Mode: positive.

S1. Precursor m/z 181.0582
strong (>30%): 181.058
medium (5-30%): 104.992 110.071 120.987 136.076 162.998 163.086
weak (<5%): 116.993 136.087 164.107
Ion formula probably C6H10N2NaO3+. This ion alone may not settle the call. RT = 0.3 min

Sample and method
Source: Homo sapiens
Acquired on: Q Exactive
Clinical group: no disease reported
Method: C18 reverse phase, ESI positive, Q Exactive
Material: tooth powder
Extract: methanol-water (1:1)
Title: phase2 1000 teeth
Keywords: Teeth, Stains
Accession: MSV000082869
